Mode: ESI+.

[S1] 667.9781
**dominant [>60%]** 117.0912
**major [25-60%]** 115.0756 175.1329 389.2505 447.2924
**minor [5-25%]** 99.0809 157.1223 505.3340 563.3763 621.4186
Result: Low-mass fragments fit 117.0912 C6H13O2+, 115.0756 C6H11O2+, 99.0809 C6H11O+. Retention 4515 s.

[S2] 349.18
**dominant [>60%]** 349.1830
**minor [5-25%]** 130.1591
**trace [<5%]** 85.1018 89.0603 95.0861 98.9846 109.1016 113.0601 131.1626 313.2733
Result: Low-mass fragments fit 130.1591 C8H20N+, 113.0601 C6H9O2+, 109.1016 C8H13+, 95.0861 C7H11+, 89.0603 C4H9O2+, 85.1018 C6H13+. Retention 4525 s.

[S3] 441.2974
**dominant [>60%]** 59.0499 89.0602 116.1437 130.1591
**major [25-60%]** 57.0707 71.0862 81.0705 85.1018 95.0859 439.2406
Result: Low-mass fragments fit 130.1591 C8H20N+, 116.1437 C7H18N+, 95.0859 C7H11+, 89.0602 C4H9O2+, 85.1018 C6H13+, 81.0705 C6H9+, 71.0862 C5H11+, 59.0499 C3H7O+, 57.0707 C4H9+. Retention 4525 s.

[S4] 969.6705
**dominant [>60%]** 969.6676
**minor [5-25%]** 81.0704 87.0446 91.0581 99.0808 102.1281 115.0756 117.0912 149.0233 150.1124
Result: Low-mass fragments fit 102.1281 C6H16N+, 99.0808 C6H11O+, 87.0446 C4H7O2+, 81.0704 C6H9+. Retention 4534 s.

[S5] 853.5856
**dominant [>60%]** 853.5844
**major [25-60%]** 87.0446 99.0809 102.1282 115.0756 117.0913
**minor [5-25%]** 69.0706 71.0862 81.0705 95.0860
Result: Low-mass fragments fit 117.0913 C6H13O2+, 115.0756 C6H11O2+, 102.1282 C6H16N+, 99.0809 C6H11O+, 95.0860 C7H11+, 87.0446 C4H7O2+, 81.0705 C6H9+, 71.0862 C5H11+, 69.0706 C5H9+. Retention 4540 s.

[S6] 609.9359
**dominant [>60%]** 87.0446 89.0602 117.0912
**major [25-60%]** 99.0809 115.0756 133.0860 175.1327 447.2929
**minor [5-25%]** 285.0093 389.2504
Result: Low-mass fragments fit 117.0912 C6H13O2+, 115.0756 C6H11O2+, 99.0809 C6H11O+, 89.0602 C4H9O2+, 87.0446 C4H7O2+. Retention 4546 s.

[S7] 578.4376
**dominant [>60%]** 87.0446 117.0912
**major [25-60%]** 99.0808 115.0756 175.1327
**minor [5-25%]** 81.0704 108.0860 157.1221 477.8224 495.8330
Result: Low-mass fragments fit 99.0808 C6H11O+, 87.0446 C4H7O2+, 81.0704 C6H9+. Retention 4548 s.

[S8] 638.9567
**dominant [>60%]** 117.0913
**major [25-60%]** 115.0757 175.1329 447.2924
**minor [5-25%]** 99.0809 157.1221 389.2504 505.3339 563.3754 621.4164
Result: Low-mass fragments fit 117.0913 C6H13O2+, 115.0757 C6H11O2+, 99.0809 C6H11O+. Retention 4548 s.

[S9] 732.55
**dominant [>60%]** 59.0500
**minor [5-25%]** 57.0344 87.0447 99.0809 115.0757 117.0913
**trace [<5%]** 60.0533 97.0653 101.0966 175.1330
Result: Low-mass fragments fit 117.0913 C6H13O2+, 115.0757 C6H11O2+, 99.0809 C6H11O+, 87.0447 C4H7O2+, 59.0500 C3H7O+, 57.0344 C3H5O+. Retention 4549 s.

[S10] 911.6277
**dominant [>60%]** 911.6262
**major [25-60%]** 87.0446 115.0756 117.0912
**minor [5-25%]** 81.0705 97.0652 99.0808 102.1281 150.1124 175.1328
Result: Low-mass fragments fit 115.0756 C6H11O2+, 102.1281 C6H16N+, 99.0808 C6H11O+, 97.0652 C6H9O+, 87.0446 C4H7O2+, 81.0705 C6H9+. Retention 4549 s.

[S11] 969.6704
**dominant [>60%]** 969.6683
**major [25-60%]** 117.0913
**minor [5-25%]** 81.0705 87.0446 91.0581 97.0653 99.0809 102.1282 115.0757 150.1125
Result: Low-mass fragments fit 150.1125 C6H16NO3+, 117.0913 C6H13O2+, 115.0757 C6H11O2+, 102.1282 C6H16N+, 99.0809 C6H11O+, 97.0653 C6H9O+, 87.0446 C4H7O2+, 81.0705 C6H9+. Retention 4556 s.

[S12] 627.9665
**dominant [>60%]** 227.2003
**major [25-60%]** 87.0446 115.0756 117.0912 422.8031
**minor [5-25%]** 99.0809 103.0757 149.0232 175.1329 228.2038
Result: Low-mass fragments fit 115.0756 C6H11O2+, 103.0757 C5H11O2+, 99.0809 C6H11O+, 87.0446 C4H7O2+. Retention 4557 s.

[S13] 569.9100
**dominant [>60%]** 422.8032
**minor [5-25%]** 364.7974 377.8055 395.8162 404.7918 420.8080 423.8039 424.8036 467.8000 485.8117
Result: Likely inorganic or metal-containing ion. Retention 4563 s.

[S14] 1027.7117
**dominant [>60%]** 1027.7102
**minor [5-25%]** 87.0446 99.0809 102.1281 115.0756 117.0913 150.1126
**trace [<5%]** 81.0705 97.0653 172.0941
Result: Low-mass fragments fit 150.1126 C6H16NO3+, 117.0913 C6H13O2+, 115.0756 C6H11O2+, 102.1281 C6H16N+, 99.0809 C6H11O+, 97.0653 C6H9O+, 87.0446 C4H7O2+, 81.0705 C6H9+. Retention 4563 s.

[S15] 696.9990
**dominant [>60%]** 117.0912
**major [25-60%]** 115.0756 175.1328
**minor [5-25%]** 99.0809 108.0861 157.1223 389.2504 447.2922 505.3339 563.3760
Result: Low-mass fragments fit 117.0912 C6H13O2+, 115.0756 C6H11O2+, 99.0809 C6H11O+. Retention 4570 s.

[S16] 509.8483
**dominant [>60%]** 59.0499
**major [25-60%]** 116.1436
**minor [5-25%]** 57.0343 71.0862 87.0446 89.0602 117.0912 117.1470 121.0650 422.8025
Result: Low-mass fragments fit 116.1436 C7H18N+, 89.0602 C4H9O2+, 87.0446 C4H7O2+, 71.0862 C5H11+, 59.0499 C3H7O+, 57.0343 C3H5O+. Retention 4574 s.

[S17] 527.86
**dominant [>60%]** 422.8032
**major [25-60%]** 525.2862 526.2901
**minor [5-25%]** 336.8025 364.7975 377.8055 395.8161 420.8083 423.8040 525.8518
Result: Likely inorganic or metal-containing ion. Retention 4583 s.

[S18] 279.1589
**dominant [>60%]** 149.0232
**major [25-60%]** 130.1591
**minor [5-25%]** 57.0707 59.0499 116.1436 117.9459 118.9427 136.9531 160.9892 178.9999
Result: Low-mass fragments fit 130.1591 C8H20N+, 116.1436 C7H18N+, 59.0499 C3H7O+, 57.0707 C4H9+. Retention 4588 s.

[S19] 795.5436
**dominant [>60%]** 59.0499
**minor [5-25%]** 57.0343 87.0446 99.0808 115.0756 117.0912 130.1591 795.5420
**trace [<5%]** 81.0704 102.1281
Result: Low-mass fragments fit 130.1591 C8H20N+, 115.0756 C6H11O2+, 99.0808 C6H11O+, 87.0446 C4H7O2+, 59.0499 C3H7O+, 57.0343 C3H5O+. Retention 4589 s.

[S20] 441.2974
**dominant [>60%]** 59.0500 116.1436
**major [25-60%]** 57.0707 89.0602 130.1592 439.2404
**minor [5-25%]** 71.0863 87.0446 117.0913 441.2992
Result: Low-mass fragments fit 130.1592 C8H20N+, 117.0913 C6H13O2+, 116.1436 C7H18N+, 89.0602 C4H9O2+, 87.0446 C4H7O2+, 71.0863 C5H11+, 59.0500 C3H7O+, 57.0707 C4H9+. Retention 4589 s.

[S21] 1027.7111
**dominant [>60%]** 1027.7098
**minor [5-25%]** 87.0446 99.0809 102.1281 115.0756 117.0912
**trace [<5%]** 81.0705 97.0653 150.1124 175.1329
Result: Low-mass fragments fit 150.1124 C6H16NO3+, 115.0756 C6H11O2+, 102.1281 C6H16N+, 99.0809 C6H11O+, 97.0653 C6H9O+, 87.0446 C4H7O2+, 81.0705 C6H9+. Retention 4589 s.

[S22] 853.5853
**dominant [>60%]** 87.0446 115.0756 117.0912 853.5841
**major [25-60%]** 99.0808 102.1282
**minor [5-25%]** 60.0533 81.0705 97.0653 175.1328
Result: Low-mass fragments fit 115.0756 C6H11O2+, 102.1282 C6H16N+, 99.0808 C6H11O+, 97.0653 C6H9O+, 87.0446 C4H7O2+, 81.0705 C6H9+. Retention 4593 s.

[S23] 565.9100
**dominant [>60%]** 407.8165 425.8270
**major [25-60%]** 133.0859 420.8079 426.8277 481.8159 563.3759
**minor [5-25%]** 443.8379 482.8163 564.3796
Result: Likely inorganic or metal-containing ion. Retention 4593 s.

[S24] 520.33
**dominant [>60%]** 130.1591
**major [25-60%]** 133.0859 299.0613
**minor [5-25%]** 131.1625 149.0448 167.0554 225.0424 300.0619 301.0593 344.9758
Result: Likely siloxane background ion. A better scan would help confirm this. Retention 4594 s.

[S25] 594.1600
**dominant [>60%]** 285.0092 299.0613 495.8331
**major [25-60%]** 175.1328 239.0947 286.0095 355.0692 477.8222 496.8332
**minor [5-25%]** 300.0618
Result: No confident match or formula. Retention 4602 s.

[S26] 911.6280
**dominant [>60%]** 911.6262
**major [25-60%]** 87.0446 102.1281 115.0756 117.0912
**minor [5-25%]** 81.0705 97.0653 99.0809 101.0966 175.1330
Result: Low-mass fragments fit 115.0756 C6H11O2+, 102.1281 C6H16N+, 101.0966 C6H13O+, 99.0809 C6H11O+, 97.0653 C6H9O+, 87.0446 C4H7O2+, 81.0705 C6H9+. Retention 4604 s.

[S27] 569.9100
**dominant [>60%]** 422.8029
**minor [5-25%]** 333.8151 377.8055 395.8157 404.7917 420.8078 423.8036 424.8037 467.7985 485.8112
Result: Likely inorganic or metal-containing ion. Retention 4605 s.

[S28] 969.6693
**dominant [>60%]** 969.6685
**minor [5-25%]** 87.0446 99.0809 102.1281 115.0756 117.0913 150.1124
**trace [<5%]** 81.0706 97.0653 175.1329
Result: Low-mass fragments fit 117.0913 C6H13O2+, 115.0756 C6H11O2+, 102.1281 C6H16N+, 99.0809 C6H11O+, 97.0653 C6H9O+, 87.0446 C4H7O2+, 81.0706 C6H9+. Retention 4605 s.

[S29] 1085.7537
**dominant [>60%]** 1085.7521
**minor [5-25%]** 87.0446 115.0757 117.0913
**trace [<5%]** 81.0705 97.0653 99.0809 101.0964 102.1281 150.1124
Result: Low-mass fragments fit 117.0913 C6H13O2+, 115.0757 C6H11O2+, 102.1281 C6H16N+, 101.0964 C6H13O+, 99.0809 C6H11O+, 97.0653 C6H9O+, 87.0446 C4H7O2+, 81.0705 C6H9+. Retention 4605 s.

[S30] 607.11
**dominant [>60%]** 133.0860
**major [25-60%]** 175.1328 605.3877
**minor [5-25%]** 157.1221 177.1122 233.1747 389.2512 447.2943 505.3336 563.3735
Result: Unassigned. Retention 4617 s.

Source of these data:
Organism: Theonella swinhoei
Acquired on: Q Exactive
Preparation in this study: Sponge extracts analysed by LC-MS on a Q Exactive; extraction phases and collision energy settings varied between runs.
Title: Theonella swinhoei (white chemotype)
